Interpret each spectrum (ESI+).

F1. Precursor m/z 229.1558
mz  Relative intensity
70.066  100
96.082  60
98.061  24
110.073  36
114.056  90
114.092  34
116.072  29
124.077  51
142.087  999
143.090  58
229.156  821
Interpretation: Tentatively Tmap, CC(C(=O)N1CCCC1C(=O)[O-])[N+](C)(C)C (C11H21N2O3, [M]+). Estimated probability 0.69. Retention 0.4 min.
Peak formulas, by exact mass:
70.066: C4H8N+
96.082: C6H10N+
114.056: C5H8NO2+
124.077: C7H10NO+
142.087: C7H12NO2+ loss of C4H9NO
229.156: precursor
Chance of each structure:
Tmap, CC(C(=O)N1CCCC1C(=O)[O-])[N+](C)(C)C as [M]+, p=0.69
C[N+](C)(C)CCC(=O)N1CCCC1C(=O)O as [M]+ (in silico), p=0.03
something else, p=0.28

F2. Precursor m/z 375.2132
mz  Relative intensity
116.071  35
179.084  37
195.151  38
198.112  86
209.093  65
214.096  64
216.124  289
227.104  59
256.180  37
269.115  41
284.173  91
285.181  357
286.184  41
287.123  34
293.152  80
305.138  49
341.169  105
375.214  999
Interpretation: Precursor loses C6H12O6 to 195.151. Fragments with one fitting formula: 116.071 C5H10NO2+. Retention 0.5 min.

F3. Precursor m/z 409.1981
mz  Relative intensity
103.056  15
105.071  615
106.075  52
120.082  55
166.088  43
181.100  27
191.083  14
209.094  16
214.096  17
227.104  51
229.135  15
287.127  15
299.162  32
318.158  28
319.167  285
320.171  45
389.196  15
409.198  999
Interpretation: Tentative formulas, best first: C20H29N2O7+ (score 0.70, explains 87%). Top candidate: [M+H]+ of C20H28N2O7. If C20H29N2O7+: fragment formulas: 319.167 C17H23N2O4+, 318.158 C14H24NO7+, 299.162 C14H23N2O5+, 227.104 C10H15N2O4+, 166.088 C9H12NO2+, 120.082 C8H10N+, 105.071 C8H9+. Retention 0.6 min.

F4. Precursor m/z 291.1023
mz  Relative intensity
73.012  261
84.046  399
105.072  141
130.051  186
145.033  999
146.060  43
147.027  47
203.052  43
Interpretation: [M+H]+ of C11H18N2O5S, probably Glutamyl-S-allylcysteine, C=CCSCC(NC(=O)CCC(N)C(=O)O)C(=O)O. Likely class: Carboxylic acids and derivatives. Estimated probability 0.82. Retention 0.8 min.
Peak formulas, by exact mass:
73.012: C3H5S+
84.046: C4H6NO+
105.072: C8H9+
130.051: C5H8NO3+ (piece *C(=O)CCC(N)C(=O)O)
145.033: C6H9O2S+ (piece *C(CSCC=C)C(=O)O)
146.060: C9H8NO+
147.027: C9H7S+
Chance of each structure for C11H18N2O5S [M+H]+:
Glutamyl-S-allylcysteine, C=CCSCC(NC(=O)CCC(N)C(=O)O)C(=O)O, p=0.82
something else, p=0.18

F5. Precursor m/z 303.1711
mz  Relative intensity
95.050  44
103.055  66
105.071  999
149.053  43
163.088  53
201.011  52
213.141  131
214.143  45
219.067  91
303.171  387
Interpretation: Best ion formula, uncertain: C17H23N2O3+. Estimated probability 0.64. Retention 1.2 min.
Peak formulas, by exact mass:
95.050: C6H7O+
103.055: C8H7+
105.071: C8H9+
163.088: C9H11N2O+
213.141: C14H17N2+ loss of C3H6O3
303.171: precursor

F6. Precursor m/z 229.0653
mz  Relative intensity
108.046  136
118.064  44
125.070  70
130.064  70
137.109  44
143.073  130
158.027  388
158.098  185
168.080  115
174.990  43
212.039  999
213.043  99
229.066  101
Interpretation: Best ion formula, uncertain: C9H13N2O3S+. The call may need more than this one scan. Estimated probability 0.76. Retention 2.0 min.
Peak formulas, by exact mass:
137.109: C8H13N2+ loss of CO3S
158.027: C6H8NO2S+ loss of C3H5NO
168.080: C9H12O3+•
212.039: C9H10NO3S+ loss of NH3
229.066: precursor

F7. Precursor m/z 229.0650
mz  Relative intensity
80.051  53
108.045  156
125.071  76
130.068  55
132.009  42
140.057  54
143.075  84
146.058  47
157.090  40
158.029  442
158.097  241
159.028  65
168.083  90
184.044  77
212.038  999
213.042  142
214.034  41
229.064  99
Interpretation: Ion C9H13N2O3S+, likely [M+H]+ of C9H12N2O3S; structure open. Estimated probability 0.90. Retention 2.0 min.
Peak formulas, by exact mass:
80.051: C5H6N+
108.045: C6H6NO+
125.071: C6H9N2O+
158.029: C6H8NO2S+ loss of C3H5NO
184.044: C8H10NO2S+ loss of CH3NO
212.038: C9H10NO3S+ loss of NH3
229.064: precursor

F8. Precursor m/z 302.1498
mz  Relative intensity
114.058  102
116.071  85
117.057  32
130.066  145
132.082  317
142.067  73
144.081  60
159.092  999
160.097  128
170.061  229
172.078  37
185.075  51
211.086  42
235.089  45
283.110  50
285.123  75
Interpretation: Likely trp-pro, NC(Cc1c[nH]c2ccccc12)C(=O)N1CCCC1C(=O)O or a close isomer (C16H19N3O3, [M+H]+). Likely class: Carboxylic acids and derivatives. Estimated probability 0.84. Retention 3.3 min.
Peak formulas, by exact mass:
116.071: C5H10NO2+
130.066: C9H8N+
132.082: C9H10N+
142.067: C10H8N+
144.081: C10H10N+
159.092: C10H11N2+
170.061: C11H8NO+
235.089: C15H11N2O+ loss of CH9NO2
285.123: C16H17N2O3+ loss of NH3
Chance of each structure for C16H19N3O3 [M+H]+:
trp-pro, NC(Cc1c[nH]c2ccccc12)C(=O)N1CCCC1C(=O)O, p=0.84
something else, p=0.16

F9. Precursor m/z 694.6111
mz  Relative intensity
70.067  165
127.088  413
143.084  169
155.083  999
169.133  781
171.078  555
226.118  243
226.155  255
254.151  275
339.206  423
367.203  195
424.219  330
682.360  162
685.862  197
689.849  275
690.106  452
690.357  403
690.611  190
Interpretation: Fragments with one fitting formula: 127.088 C6H11N2O+. Retention 3.8 min.

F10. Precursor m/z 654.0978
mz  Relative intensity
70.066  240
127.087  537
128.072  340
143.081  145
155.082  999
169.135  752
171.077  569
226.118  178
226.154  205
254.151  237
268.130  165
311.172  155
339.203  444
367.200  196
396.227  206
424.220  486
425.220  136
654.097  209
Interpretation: Fragments with one fitting formula: 169.135 C9H17N2O+, 128.072 C6H10NO2+, 70.066 C4H8N+. Retention 3.8 min.

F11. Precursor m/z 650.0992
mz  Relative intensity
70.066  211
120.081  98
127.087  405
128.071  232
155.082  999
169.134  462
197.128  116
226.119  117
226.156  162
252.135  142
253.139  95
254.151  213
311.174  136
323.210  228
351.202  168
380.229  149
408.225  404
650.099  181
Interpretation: Fragments with one fitting formula: 120.081 C8H10N+, 70.066 C4H8N+. Retention 3.8 min.

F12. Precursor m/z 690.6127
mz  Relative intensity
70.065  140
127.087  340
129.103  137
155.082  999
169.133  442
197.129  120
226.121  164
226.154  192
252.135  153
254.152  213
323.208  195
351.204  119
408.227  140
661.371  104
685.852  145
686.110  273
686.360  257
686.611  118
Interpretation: Fragments with one fitting formula: 129.103 C6H13N2O+, 70.065 C4H8N+. Retention 3.8 min.

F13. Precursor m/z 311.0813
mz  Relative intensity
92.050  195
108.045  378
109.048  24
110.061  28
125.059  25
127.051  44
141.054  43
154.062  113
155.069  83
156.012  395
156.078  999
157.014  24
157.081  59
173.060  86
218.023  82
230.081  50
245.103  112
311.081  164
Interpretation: [M+H]+ of C12H14N4O4S, probably Sulfadimethoxine, COc1cc(NS(=O)(=O)c2ccc(N)cc2)nc(OC)n1. Likely class: Benzene and substituted derivatives. Estimated probability 0.79. Retention 4.4 min.
Peak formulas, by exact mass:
92.050: C6H6N+ (piece *c1ccc(N)cc1)
108.045: C6H6NO+
127.051: C5H7N2O2+
154.062: C6H8N3O2+ (piece *Nc1cc(OC)nc(OC)n1)
156.012: C6H6NO2S+ (piece *S(=O)(=O)c1ccc(N)cc1)
156.078: C6H10N3O2+ (piece *Nc1cc(OC)nc(OC)n1)
218.023: C6H8N3O4S+ (piece *S(=O)(=O)Nc1cc(OC)nc(OC)n1)
245.103: C12H13N4O2+ loss of H2O2S
311.081: precursor
Chance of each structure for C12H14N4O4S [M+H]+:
Sulfadimethoxine, COc1cc(NS(=O)(=O)c2ccc(N)cc2)nc(OC)n1, p=0.79
sulphamoprine, COc1cc(OC)nc(NS(=O)(=O)c2ccc(N)cc2)n1, p=0.09
Sulfadoxine, COc1ncnc(NS(=O)(=O)c2ccc(N)cc2)c1OC, p=0.05
something else, p=0.07

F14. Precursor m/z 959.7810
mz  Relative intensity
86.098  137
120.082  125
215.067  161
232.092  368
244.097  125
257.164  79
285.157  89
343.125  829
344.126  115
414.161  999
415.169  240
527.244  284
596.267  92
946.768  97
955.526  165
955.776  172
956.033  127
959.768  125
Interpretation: Fragments with one fitting formula: 120.082 C8H10N+, 86.098 C5H12N+. Retention 5.8 min.

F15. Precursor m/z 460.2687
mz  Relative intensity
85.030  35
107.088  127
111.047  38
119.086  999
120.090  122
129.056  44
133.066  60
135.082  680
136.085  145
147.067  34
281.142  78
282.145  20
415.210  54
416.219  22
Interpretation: Best ion formula, uncertain: C26H38NO6+. This scan alone may not settle the call. Estimated probability 0.69. Retention 6.3 min.
Peak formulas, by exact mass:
119.086: C9H11+
129.056: C6H9O3+
133.066: C9H9O+
135.082: C9H11O+

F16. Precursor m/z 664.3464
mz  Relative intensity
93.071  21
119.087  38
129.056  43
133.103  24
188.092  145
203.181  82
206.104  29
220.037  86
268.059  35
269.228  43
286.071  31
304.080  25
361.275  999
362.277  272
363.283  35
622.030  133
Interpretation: Ion C31H55NO12P+, likely [M+H]+ of C31H54NO12P; structure open. Likely class: Glycerophospholipids. Estimated probability 0.89. Retention 6.6 min.
Peak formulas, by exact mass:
129.056: C6H9O3+
188.092: C8H14NO4+
203.181: C15H23+
220.037: C7H11NO5P+
269.228: C20H29+
361.275: C23H37O3+
Chance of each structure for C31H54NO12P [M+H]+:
CCCCCC=CCC=CCC=CCC=CCCCC(=O)OC(CO)COP(=O)(O)OCCNCC1(O)OCC(O)C(O)C1O (in silico), p=0.15
CCCCCC=CCC=CCC=CCC=CCCCC(=O)OCC(O)COP(=O)(O)OCCNCC1(O)OCC(O)C(O)C1O (in silico), p=0.06
something else, p=0.79

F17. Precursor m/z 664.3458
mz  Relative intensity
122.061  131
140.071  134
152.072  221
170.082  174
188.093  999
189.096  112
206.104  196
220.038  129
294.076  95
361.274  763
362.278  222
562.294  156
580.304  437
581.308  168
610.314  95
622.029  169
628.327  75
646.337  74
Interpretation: Ion C31H55NO12P+, likely [M+H]+ of C31H54NO12P; structure open. Estimated probability 0.81. Retention 6.7 min.
Peak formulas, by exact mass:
122.061: C7H8NO+
140.071: C7H10NO2+
152.072: C8H10NO2+
170.082: C8H12NO3+
188.093: C8H14NO4+
206.104: C8H16NO5+
220.038: C7H11NO5P+
294.076: C10H17NO7P+
361.274: C23H37O3+
562.294: C30H45NO7P+
628.327: C31H51NO10P+ loss of 2 H2O
646.337: C31H53NO11P+ loss of H2O
Chance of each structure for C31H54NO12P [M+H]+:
CCCCCC=CCC=CCC=CCC=CCCCC(=O)OC(CO)COP(=O)(O)OCCNCC1(O)OCC(O)C(O)C1O (in silico), p=0.13
CCCCCC=CCC=CCC=CCC=CCCCC(=O)OCC(O)COP(=O)(O)OCCNCC1(O)OCC(O)C(O)C1O (in silico), p=0.06
something else, p=0.81

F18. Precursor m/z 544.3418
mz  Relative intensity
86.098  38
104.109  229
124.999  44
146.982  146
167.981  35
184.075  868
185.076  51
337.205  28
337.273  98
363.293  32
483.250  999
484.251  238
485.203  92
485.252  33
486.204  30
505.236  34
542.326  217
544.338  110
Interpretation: Ion formula C28H51NO7P+; adduct and structure open. This scan alone may not settle the call. Retention 6.8 min.

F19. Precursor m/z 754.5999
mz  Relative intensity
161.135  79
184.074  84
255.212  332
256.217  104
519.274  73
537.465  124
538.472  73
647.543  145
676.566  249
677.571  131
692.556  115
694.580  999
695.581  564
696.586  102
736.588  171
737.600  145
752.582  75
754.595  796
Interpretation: Precursor loses H2O to 736.588, C2H4O2 to 694.580. Retention 8.3 min.

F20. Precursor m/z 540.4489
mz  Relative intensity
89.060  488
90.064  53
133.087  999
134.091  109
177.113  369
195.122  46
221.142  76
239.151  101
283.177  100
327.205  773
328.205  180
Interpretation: Ion C28H62NO8+, likely [M+NH4]+ of C28H58O8; structure open. Likely class: Organooxygen compounds. Estimated probability 0.82. Retention 8.5 min.
Peak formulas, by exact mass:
239.151: C10H23O6+
283.177: C12H27O7+
327.205: C14H31O8+
Chance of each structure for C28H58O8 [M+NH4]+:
CCCCCCCCCCCCCCOCCOCCOCCOCCOCCOCCOCCO, p=0.51
CCCCCCCCCCCCC(C)OCCOCCOCCOCCOCCOCCOCCO (in silico), p=0.03
something else, p=0.46

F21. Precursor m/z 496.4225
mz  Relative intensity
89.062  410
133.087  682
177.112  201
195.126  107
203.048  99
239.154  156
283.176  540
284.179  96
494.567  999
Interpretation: Ion C26H58NO7+, likely [M+NH4]+ of C26H54O7; structure open. Retention 8.5 min.

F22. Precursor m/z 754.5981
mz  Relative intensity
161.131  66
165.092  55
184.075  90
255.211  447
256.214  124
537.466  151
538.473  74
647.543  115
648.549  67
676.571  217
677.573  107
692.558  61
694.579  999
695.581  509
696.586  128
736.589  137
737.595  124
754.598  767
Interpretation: Precursor loses H2O to 736.589, C2H4O2 to 694.579. Retention 8.8 min.

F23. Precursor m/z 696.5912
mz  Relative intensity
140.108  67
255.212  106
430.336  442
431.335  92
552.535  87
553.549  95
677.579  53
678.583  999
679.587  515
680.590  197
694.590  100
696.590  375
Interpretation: Reads as inorganic or metal-containing ion. Estimated probability 0.80. Retention 9.1 min.

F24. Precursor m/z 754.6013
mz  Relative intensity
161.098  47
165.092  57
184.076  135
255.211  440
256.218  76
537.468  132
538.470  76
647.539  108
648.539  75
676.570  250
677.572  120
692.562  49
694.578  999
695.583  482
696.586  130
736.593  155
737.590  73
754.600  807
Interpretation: Precursor loses H2O to 736.593, C2H4O2 to 694.578. Retention 9.3 min.

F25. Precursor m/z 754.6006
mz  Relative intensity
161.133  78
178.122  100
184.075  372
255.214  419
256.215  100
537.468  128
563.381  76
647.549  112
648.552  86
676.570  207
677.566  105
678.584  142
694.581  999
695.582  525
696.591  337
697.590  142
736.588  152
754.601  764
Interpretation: Precursor loses C2H4O2 to 694.581. Fragments with one fitting formula: 161.133 C12H17+. Retention 9.9 min.

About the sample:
Source given for the study: food metagenome
Acquired on: maXis
Material: food
Extract: ethanol-water
Method: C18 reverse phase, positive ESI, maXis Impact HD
Title: GFOP - Food - Plate1-26;28
Accession: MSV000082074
